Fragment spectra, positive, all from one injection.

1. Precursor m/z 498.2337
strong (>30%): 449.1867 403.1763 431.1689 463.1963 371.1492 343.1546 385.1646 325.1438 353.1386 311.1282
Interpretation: C24H36NO10+; most likely C24H32O10 as [M+NH4]+. No structure assigned. Estimated probability 0.97. Observed at 7.5 min.
Annotated peaks: m/z 353.1386 C21H21O5+ loss of C3H15NO5; m/z 371.1492 C21H23O6+ loss of C3H13NO4; m/z 385.1646 C22H25O6+ loss of C2H11NO4; m/z 403.1763 C22H27O7+ loss of C2H9NO3; m/z 463.1963 C24H31O9+ loss of H2O + NH3

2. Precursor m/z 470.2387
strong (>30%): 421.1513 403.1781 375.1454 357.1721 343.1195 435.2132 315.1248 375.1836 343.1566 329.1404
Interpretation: C23H36NO9+; most likely C23H32O9 as [M+NH4]+. No structure assigned. Some main peaks are unassigned, so the spectrum may be mixed. Observed at 7.5 min.

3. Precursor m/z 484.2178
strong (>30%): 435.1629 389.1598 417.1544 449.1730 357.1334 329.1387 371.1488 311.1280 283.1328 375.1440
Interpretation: Ion formula C23H34NO10+; adduct and structure open. This scan alone may not settle the call. Estimated probability 0.98. Observed at 7.5 min.
Annotated peaks: m/z 357.1334 C20H21O6+ loss of C3H13NO4; m/z 371.1488 C21H23O6+ loss of C2H11NO4; m/z 375.1440 C20H23O7+ loss of C3H11NO3; m/z 389.1598 C21H25O7+ loss of C2H9NO3; m/z 417.1544 C22H25O8+ loss of CH9NO2

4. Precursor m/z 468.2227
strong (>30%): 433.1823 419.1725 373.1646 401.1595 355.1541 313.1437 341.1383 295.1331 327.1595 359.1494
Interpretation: Ion formula C23H34NO9+; adduct and structure open. Estimated probability 1.00. Observed at 7.6 min.
Annotated peaks: m/z 327.1595 C20H23O4+ loss of C3H11NO5; m/z 341.1383 C20H21O5+ loss of C3H13NO4; m/z 355.1541 C21H23O5+ loss of C2H11NO4; m/z 359.1494 C20H23O6+ loss of C3H11NO3; m/z 373.1646 C21H25O6+ loss of C2H9NO3; m/z 401.1595 C22H25O7+ loss of CH9NO2

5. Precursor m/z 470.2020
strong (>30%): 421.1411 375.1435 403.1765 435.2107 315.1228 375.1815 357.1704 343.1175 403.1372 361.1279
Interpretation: C22H32NO10+; most likely C22H28O10 as [M+NH4]+. No structure assigned. Estimated probability 0.97. Observed at 7.6 min.
Annotated peaks: m/z 343.1175 C19H19O6+ loss of C3H13NO4; m/z 357.1704 C21H25O5+ loss of CH7NO5; m/z 361.1279 C19H21O7+ loss of C3H11NO3; m/z 375.1435 C20H23O7+ loss of C2H9NO3; m/z 375.1815 C21H27O6+ loss of CH5NO4

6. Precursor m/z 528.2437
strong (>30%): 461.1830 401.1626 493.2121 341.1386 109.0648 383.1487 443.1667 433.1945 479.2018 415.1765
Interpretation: Ion formula probably C25H38NO11+. Estimated probability 0.75. Observed at 7.6 min.
Annotated peaks: m/z 109.0648 C7H9O+; m/z 383.1487 C22H23O6+ loss of C3H15NO5; m/z 415.1765 C23H27O7+ loss of C2H11NO4; m/z 433.1945 C19H31NO10+•

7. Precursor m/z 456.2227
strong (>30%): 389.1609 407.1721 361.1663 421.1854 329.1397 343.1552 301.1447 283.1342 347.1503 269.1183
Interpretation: C22H34NO9+; most likely C22H30O9 as [M+NH4]+. No structure assigned. Observed at 7.6 min.

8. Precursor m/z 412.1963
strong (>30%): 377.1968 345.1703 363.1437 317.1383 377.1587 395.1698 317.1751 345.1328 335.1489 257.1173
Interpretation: C20H30NO8+; most likely C20H26O8 as [M+NH4]+. No structure assigned. Estimated probability 0.98. Observed at 7.6 min.
Annotated peaks: m/z 317.1383 C18H21O5+ loss of C2H9NO3; m/z 317.1751 C19H25O4+ loss of CH5NO4; m/z 335.1489 C18H23O6+ loss of C2H7NO2; m/z 345.1328 C19H21O6+ loss of CH9NO2; m/z 363.1437 C19H23O7+ loss of CH7NO; m/z 377.1587 C20H25O7+ loss of H2O + NH3; m/z 395.1698 C20H27O8+ loss of NH3

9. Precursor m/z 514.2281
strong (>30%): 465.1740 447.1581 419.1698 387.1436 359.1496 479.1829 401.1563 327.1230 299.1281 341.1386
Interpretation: C24H36NO11+; most likely C24H32O11 as [M+NH4]+. No structure assigned. Estimated probability 0.96. Observed at 7.6 min.
Annotated peaks: m/z 387.1436 C21H23O7+ loss of C3H13NO4; m/z 419.1698 C22H27O8+ loss of C2H9NO3

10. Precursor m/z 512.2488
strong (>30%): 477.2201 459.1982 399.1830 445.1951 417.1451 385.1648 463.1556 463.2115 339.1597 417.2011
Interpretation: Ion formula C25H38NO10+; adduct and structure open. This scan alone may not settle the call. Observed at 7.6 min.

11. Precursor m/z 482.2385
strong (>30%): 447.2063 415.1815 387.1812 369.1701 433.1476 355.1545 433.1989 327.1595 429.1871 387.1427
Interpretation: Ion formula C24H36NO9+; adduct and structure open. Observed at 7.6 min.

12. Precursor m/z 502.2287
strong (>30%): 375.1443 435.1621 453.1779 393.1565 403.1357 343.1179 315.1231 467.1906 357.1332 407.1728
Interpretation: Reads as calcium adduct ion (CaC18H39N4O8Na+). Estimated probability 0.50. Observed at 7.6 min.

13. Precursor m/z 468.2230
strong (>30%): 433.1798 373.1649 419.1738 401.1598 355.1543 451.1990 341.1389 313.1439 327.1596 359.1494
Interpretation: C23H34NO9+; most likely C23H30O9 as [M+NH4]+. No structure assigned. Estimated probability 0.95. Observed at 7.7 min.
Annotated peaks: m/z 327.1596 C20H23O4+ loss of C3H11NO5; m/z 341.1389 C20H21O5+ loss of C3H13NO4; m/z 355.1543 C21H23O5+ loss of C2H11NO4; m/z 359.1494 C20H23O6+ loss of C3H11NO3; m/z 373.1649 C21H25O6+ loss of C2H9NO3; m/z 401.1598 C22H25O7+ loss of CH9NO2

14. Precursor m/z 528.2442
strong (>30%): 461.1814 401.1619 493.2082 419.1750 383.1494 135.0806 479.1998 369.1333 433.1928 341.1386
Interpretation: Ion formula probably C25H38NO11+. Estimated probability 0.75. Observed at 7.7 min.
Annotated peaks: m/z 135.0806 C9H11O+; m/z 383.1494 C22H23O6+ loss of C3H15NO5; m/z 461.1814 C24H29O9+ loss of CH9NO2; m/z 493.2082 C25H33O10+ loss of H2O + NH3

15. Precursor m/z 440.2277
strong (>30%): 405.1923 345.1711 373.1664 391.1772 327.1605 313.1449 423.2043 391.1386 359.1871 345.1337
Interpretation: C22H34NO8+; most likely C22H30O8 as [M+NH4]+. No structure assigned. Observed at 7.7 min.

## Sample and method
Source given for the study: environmental samples
Acquired on: Q Exactive
Study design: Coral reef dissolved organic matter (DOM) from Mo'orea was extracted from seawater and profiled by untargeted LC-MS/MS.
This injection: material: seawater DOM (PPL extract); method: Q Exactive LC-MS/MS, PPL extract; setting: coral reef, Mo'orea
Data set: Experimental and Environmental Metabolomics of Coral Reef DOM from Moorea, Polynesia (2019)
